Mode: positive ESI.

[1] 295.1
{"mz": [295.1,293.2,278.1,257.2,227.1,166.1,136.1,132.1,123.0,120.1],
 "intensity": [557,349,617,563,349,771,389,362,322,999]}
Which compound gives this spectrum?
Tentative composition C14H19N2O5+. This scan alone may not settle the call. tR 130 s.

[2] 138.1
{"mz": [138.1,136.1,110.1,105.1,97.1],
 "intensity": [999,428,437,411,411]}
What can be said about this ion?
Ion C9H16N+, likely [M+H]+ of C9H15N; structure open. tR 295 s.

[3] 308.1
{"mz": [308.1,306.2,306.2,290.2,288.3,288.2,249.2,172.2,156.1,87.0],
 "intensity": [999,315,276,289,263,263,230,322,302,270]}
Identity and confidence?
Tentative composition C17H19NNaO3+. Another ion of the same compound would help confirm this. tR 311 s.

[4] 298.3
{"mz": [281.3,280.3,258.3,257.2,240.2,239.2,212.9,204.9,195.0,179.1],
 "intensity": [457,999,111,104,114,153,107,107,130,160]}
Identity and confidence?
Tentative composition C18H36NO2+. tR 315 s.

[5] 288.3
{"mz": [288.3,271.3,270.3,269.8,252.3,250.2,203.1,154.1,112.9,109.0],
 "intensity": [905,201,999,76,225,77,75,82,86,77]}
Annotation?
Tentative composition C17H38NO2+. tR 329 s.

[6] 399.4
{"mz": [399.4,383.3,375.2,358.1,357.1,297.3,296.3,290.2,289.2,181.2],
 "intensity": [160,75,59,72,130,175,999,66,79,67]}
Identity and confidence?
Tentative composition C23H47N2O3+. tR 359 s.
Structure candidates for C23H46N2O3 [M+H]+, most likely first: pendecamaine, CCCCCCCCCCCCCCCC(=O)NCCC[N+](C)(C)CC(=O)[O-], p=0.47 | not listed, p=0.53

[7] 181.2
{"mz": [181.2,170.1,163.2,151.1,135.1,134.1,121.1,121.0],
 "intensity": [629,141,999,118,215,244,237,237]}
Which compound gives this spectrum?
Tentative composition C12H21O+. tR 360 s.

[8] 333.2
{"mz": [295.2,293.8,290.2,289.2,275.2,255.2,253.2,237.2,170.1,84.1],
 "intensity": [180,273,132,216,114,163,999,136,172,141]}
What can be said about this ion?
Tentatively C12-ae1s (tentative), CCCCCCCCCCCCOCCOS(=O)(=O)O or a related isomer (C14H30O5S, [M+Na]+). tR 363 s.

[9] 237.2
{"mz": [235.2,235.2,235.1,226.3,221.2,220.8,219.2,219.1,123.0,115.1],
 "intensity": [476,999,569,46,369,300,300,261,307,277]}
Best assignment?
Tentative composition C16H29O+. Another ion of the same compound would help confirm this. tR 365 s.

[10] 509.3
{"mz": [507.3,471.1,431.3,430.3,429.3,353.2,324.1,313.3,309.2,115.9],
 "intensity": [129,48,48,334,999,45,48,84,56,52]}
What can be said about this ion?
Ion C22H46NaO9S+, likely [M+Na]+ of C22H46O9S; structure open. Another ion of the same compound would help confirm this. tR 389 s.

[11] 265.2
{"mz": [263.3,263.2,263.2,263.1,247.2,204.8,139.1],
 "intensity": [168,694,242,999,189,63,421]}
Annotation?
Composition C15H30NaO2+; not identified further. Another ion of the same compound would help confirm this. tR 488 s.

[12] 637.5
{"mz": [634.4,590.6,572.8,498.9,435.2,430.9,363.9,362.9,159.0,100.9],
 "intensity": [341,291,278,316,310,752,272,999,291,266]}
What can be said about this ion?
Reads as inorganic or metal-containing ion. tR 516 s.

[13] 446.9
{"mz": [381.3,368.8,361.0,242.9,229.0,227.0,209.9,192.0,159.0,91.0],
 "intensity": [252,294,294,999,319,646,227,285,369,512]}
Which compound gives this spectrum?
Reads as inorganic or metal-containing ion. tR 597 s.

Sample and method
Species: Homo sapiens
Mass spectrometer: maXis
Preparation in this study: Skin swabs extracted in 50% ethanol, analysed by LC-MS/MS on a Bruker maXis qTOF.
Study design: Skin swab samples were collected from 17 facial spots of one volunteer every day for 10 days to map the skin surface chemistry over time. Beauty products used by the subject were also analysed to relate skin molecules to product exposure.
Material: facial skin swab
Time: day 10
Study: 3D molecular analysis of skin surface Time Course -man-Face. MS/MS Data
